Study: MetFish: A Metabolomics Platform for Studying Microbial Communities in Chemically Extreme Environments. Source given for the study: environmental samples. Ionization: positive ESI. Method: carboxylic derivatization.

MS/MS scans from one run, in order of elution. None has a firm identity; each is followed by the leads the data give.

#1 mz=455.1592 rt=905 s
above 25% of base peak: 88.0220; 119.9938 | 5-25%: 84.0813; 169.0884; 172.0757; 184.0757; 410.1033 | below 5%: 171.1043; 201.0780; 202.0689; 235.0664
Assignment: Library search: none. Formula candidates: C22H28N2NaO5S+ (score 0.18, explains 96%). Small ions: 84.0813 C5H10N+.

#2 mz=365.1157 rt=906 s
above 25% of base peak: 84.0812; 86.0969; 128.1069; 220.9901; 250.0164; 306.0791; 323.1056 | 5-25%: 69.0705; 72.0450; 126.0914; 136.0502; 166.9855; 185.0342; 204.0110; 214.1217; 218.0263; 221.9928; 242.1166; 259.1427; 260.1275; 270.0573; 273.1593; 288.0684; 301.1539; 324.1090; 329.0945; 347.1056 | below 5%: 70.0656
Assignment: Tentative composition C17H21N2O5S+. Confidence 0.63.
Assigned peaks: m/z 69.0705 C5H9+; m/z 70.0656 C4H8N+; m/z 72.0450 C3H6NO+; m/z 84.0812 C5H10N+; m/z 86.0969 C5H12N+; m/z 126.0914 C7H12NO+; m/z 128.1069 C7H14NO+; m/z 204.0110 C10H6NO2S+; m/z 250.0164 C11H8NO4S+; m/z 273.1593 C16H21N2O2+ loss of CO3S; m/z 288.0684 C15H14NO3S+ loss of C2H7NO2; m/z 306.0791 C15H16NO4S+ loss of C2H5NO; m/z 323.1056 C15H19N2O4S+ loss of C2H2O; m/z 347.1056 C17H19N2O4S+ loss of H2O

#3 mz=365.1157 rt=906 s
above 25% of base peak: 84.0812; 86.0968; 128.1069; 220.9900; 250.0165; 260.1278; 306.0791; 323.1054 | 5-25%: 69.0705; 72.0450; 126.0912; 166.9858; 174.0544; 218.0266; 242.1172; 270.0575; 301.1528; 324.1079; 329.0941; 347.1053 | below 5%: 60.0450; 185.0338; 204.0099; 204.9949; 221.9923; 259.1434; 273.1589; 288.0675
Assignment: Tentative composition C17H21N2O5S+. Confidence 0.63.
Assigned peaks: m/z 69.0705 C5H9+; m/z 72.0450 C3H6NO+; m/z 84.0812 C5H10N+; m/z 86.0968 C5H12N+; m/z 126.0912 C7H12NO+; m/z 128.1069 C7H14NO+; m/z 174.0544 C10H8NO2+; m/z 218.0266 C11H8NO2S+; m/z 242.1172 C15H16NO2+; m/z 250.0165 C11H8NO4S+; m/z 260.1278 C15H18NO3+; m/z 306.0791 C15H16NO4S+ loss of C2H5NO; m/z 323.1054 C15H19N2O4S+ loss of C2H2O

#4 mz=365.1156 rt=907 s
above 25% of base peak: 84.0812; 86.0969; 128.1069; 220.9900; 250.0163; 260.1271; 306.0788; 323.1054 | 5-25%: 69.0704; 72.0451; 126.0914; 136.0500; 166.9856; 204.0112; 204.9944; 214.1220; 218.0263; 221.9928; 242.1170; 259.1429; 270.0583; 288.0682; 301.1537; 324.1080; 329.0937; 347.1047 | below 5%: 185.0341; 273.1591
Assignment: Tentative composition C17H21N2O5S+. Confidence 0.63.
Assigned peaks: m/z 69.0704 C5H9+; m/z 72.0451 C3H6NO+; m/z 84.0812 C5H10N+; m/z 86.0969 C5H12N+; m/z 126.0914 C7H12NO+; m/z 128.1069 C7H14NO+; m/z 204.0112 C10H6NO2S+; m/z 214.1220 C14H16NO+; m/z 250.0163 C11H8NO4S+; m/z 270.0583 C15H12NO2S+ loss of C2H9NO3; m/z 323.1054 C15H19N2O4S+ loss of C2H2O

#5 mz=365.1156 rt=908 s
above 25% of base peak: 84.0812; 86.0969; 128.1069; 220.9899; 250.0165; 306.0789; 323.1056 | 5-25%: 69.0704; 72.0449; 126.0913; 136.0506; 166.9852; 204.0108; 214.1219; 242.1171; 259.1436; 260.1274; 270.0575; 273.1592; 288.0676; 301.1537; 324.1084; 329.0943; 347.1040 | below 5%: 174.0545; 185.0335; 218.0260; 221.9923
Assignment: Tentative composition C17H21N2O5S+. Confidence 0.63.
Assigned peaks: m/z 69.0704 C5H9+; m/z 72.0449 C3H6NO+; m/z 84.0812 C5H10N+; m/z 86.0969 C5H12N+; m/z 126.0913 C7H12NO+; m/z 128.1069 C7H14NO+; m/z 174.0545 C10H8NO2+; m/z 204.0108 C10H6NO2S+; m/z 242.1171 C15H16NO2+; m/z 250.0165 C11H8NO4S+; m/z 306.0789 C15H16NO4S+ loss of C2H5NO; m/z 323.1056 C15H19N2O4S+ loss of C2H2O

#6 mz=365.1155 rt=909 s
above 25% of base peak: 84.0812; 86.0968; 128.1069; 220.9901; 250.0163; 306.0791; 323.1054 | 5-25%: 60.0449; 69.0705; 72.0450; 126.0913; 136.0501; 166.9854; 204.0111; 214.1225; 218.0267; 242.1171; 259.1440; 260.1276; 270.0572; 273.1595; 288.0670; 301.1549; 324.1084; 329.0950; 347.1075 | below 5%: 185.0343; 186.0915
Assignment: Tentative composition C17H21N2O5S+. Confidence 0.63.
Assigned peaks: m/z 60.0449 C2H6NO+; m/z 69.0705 C5H9+; m/z 72.0450 C3H6NO+; m/z 84.0812 C5H10N+; m/z 86.0968 C5H12N+; m/z 126.0913 C7H12NO+; m/z 128.1069 C7H14NO+; m/z 204.0111 C10H6NO2S+; m/z 214.1225 C14H16NO+; m/z 218.0267 C11H8NO2S+; m/z 242.1171 C15H16NO2+; m/z 250.0163 C11H8NO4S+; m/z 259.1440 C15H19N2O2+; m/z 260.1276 C15H18NO3+; m/z 273.1595 C16H21N2O2+ loss of CO3S; m/z 301.1549 C17H21N2O3+ loss of O2S; m/z 306.0791 C15H16NO4S+ loss of C2H5NO; m/z 323.1054 C15H19N2O4S+ loss of C2H2O; m/z 329.0950 C17H17N2O3S+ loss of 2 H2O; m/z 347.1075 C17H19N2O4S+ loss of H2O

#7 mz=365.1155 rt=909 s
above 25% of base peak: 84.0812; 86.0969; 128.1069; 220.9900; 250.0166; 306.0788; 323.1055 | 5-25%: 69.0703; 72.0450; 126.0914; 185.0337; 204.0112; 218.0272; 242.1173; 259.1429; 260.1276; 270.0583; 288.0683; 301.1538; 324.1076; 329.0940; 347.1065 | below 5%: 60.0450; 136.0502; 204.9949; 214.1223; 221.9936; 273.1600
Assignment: Tentative composition C17H21N2O5S+. Confidence 0.63.
Assigned peaks: m/z 69.0703 C5H9+; m/z 72.0450 C3H6NO+; m/z 84.0812 C5H10N+; m/z 86.0969 C5H12N+; m/z 126.0914 C7H12NO+; m/z 128.1069 C7H14NO+; m/z 204.0112 C10H6NO2S+; m/z 214.1223 C14H16NO+; m/z 218.0272 C11H8NO2S+; m/z 242.1173 C15H16NO2+; m/z 250.0166 C11H8NO4S+; m/z 260.1276 C15H18NO3+; m/z 270.0583 C15H12NO2S+ loss of C2H9NO3; m/z 273.1600 C16H21N2O2+ loss of CO3S; m/z 323.1055 C15H19N2O4S+ loss of C2H2O; m/z 347.1065 C17H19N2O4S+ loss of H2O

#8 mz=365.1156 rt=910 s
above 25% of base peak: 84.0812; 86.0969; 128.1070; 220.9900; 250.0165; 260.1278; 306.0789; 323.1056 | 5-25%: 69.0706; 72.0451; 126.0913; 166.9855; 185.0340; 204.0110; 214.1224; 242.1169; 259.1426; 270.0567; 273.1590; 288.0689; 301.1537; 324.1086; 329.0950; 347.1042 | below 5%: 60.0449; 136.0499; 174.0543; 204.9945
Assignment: Tentative composition C17H21N2O5S+. Confidence 0.63.
Assigned peaks: m/z 60.0449 C2H6NO+; m/z 69.0706 C5H9+; m/z 72.0451 C3H6NO+; m/z 84.0812 C5H10N+; m/z 86.0969 C5H12N+; m/z 126.0913 C7H12NO+; m/z 128.1070 C7H14NO+; m/z 204.0110 C10H6NO2S+; m/z 214.1224 C14H16NO+; m/z 250.0165 C11H8NO4S+; m/z 260.1278 C15H18NO3+; m/z 288.0689 C15H14NO3S+ loss of C2H7NO2; m/z 306.0789 C15H16NO4S+ loss of C2H5NO; m/z 323.1056 C15H19N2O4S+ loss of C2H2O; m/z 329.0950 C17H17N2O3S+ loss of 2 H2O

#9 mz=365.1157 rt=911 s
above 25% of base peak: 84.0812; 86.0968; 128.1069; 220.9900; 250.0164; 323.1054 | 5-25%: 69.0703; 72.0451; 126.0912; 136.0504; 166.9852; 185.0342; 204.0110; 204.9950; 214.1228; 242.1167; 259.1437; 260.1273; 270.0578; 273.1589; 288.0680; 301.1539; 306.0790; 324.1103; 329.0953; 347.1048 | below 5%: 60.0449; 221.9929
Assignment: Tentative composition C17H21N2O5S+. Confidence 0.63.
Assigned peaks: m/z 60.0449 C2H6NO+; m/z 69.0703 C5H9+; m/z 72.0451 C3H6NO+; m/z 84.0812 C5H10N+; m/z 86.0968 C5H12N+; m/z 126.0912 C7H12NO+; m/z 128.1069 C7H14NO+; m/z 204.0110 C10H6NO2S+; m/z 214.1228 C14H16NO+; m/z 250.0164 C11H8NO4S+; m/z 259.1437 C15H19N2O2+; m/z 306.0790 C15H16NO4S+ loss of C2H5NO; m/z 323.1054 C15H19N2O4S+ loss of C2H2O; m/z 329.0953 C17H17N2O3S+ loss of 2 H2O

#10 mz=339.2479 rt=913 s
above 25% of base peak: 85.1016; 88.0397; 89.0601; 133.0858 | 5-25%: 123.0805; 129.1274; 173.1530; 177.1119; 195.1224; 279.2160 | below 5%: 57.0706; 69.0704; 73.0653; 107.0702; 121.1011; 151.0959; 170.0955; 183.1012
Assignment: Likely formula C15H31NO6 ([M+NH4]+, ion C15H35N2O6+). Confidence 0.88.
Ranked candidates for C15H31NO6 [M+NH4]+: 0.21 CCCCCCOCCOCCOCCOCCOC(N)=O (in silico); 0.79 not listed
Assigned peaks: m/z 85.1016 C6H13+; m/z 88.0397 C3H6NO2+; m/z 89.0601 C4H9O2+; m/z 123.0805 C8H11O+; m/z 129.1274 C8H17O+; m/z 133.0858 C6H13O3+; m/z 173.1530 C10H21O2+; m/z 177.1119 C8H17O4+; m/z 195.1224 C8H19O5+

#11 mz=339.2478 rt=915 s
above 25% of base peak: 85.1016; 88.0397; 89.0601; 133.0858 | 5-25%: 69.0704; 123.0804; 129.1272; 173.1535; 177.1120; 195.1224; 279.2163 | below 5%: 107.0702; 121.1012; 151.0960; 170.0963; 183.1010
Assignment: Likely formula C15H31NO6 ([M+NH4]+, ion C15H35N2O6+). Confidence 0.88.
Ranked candidates for C15H31NO6 [M+NH4]+: 0.21 CCCCCCOCCOCCOCCOCCOC(N)=O (in silico); 0.79 not listed
Assigned peaks: m/z 69.0704 C5H9+; m/z 85.1016 C6H13+; m/z 88.0397 C3H6NO2+; m/z 89.0601 C4H9O2+; m/z 107.0702 C4H11O3+; m/z 123.0804 C8H11O+; m/z 129.1272 C8H17O+; m/z 133.0858 C6H13O3+; m/z 151.0960 C6H15O4+; m/z 173.1535 C10H21O2+; m/z 177.1120 C8H17O4+; m/z 183.1010 C10H15O3+; m/z 195.1224 C8H19O5+; m/z 279.2163 C14H31O5+ loss of CH4N2O

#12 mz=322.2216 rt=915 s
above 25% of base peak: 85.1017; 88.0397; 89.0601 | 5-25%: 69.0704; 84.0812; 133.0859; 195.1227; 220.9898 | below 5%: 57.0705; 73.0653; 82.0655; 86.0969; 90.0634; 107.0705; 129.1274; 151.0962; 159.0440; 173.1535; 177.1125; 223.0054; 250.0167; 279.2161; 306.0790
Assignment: Likely formula C15H31NO6 ([M+H]+, ion C15H32NO6+). Confidence 0.88.
Ranked candidates for C15H31NO6 [M+H]+: 0.20 CCCCCCOCCOCCOCCOCCOC(N)=O (in silico); 0.80 not listed
Assigned peaks: m/z 69.0704 C5H9+; m/z 73.0653 C4H9O+; m/z 84.0812 C5H10N+; m/z 85.1017 C6H13+; m/z 88.0397 C3H6NO2+; m/z 89.0601 C4H9O2+; m/z 133.0859 C6H13O3+; m/z 195.1227 C8H19O5+

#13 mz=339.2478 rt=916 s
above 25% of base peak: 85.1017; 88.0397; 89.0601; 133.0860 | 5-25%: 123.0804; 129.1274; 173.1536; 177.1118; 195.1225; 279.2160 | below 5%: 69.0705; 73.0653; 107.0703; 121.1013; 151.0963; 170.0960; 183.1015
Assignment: Likely formula C15H31NO6 ([M+NH4]+, ion C15H35N2O6+). Confidence 0.88.
Ranked candidates for C15H31NO6 [M+NH4]+: 0.21 CCCCCCOCCOCCOCCOCCOC(N)=O (in silico); 0.79 not listed
Assigned peaks: m/z 69.0705 C5H9+; m/z 85.1017 C6H13+; m/z 88.0397 C3H6NO2+; m/z 89.0601 C4H9O2+; m/z 123.0804 C8H11O+; m/z 129.1274 C8H17O+; m/z 133.0860 C6H13O3+; m/z 173.1536 C10H21O2+; m/z 177.1118 C8H17O4+; m/z 195.1225 C8H19O5+

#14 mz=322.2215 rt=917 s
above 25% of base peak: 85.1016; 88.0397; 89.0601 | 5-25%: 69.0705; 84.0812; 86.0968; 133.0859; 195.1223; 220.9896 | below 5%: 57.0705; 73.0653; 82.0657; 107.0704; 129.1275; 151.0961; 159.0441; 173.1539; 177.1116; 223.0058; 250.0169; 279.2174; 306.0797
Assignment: Likely formula C15H31NO6 ([M+H]+, ion C15H32NO6+). Class: Carboxylic acids and derivatives. Confidence 0.88.
Ranked candidates for C15H31NO6 [M+H]+: 0.20 CCCCCCOCCOCCOCCOCCOC(N)=O (in silico); 0.80 not listed
Assigned peaks: m/z 69.0705 C5H9+; m/z 82.0657 C5H8N+; m/z 84.0812 C5H10N+; m/z 85.1016 C6H13+; m/z 86.0968 C5H12N+; m/z 88.0397 C3H6NO2+; m/z 89.0601 C4H9O2+; m/z 129.1275 C8H17O+; m/z 133.0859 C6H13O3+; m/z 177.1116 C8H17O4+; m/z 195.1223 C8H19O5+

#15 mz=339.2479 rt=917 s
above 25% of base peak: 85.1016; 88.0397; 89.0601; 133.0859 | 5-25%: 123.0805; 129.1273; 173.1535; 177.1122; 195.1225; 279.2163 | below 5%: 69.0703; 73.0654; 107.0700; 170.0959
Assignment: Likely formula C15H31NO6 ([M+NH4]+, ion C15H35N2O6+). Confidence 0.88.
Ranked candidates for C15H31NO6 [M+NH4]+: 0.21 CCCCCCOCCOCCOCCOCCOC(N)=O (in silico); 0.79 not listed
Assigned peaks: m/z 85.1016 C6H13+; m/z 88.0397 C3H6NO2+; m/z 89.0601 C4H9O2+; m/z 123.0805 C8H11O+; m/z 129.1273 C8H17O+; m/z 133.0859 C6H13O3+; m/z 173.1535 C10H21O2+; m/z 177.1122 C8H17O4+; m/z 195.1225 C8H19O5+; m/z 279.2163 C14H31O5+ loss of CH4N2O
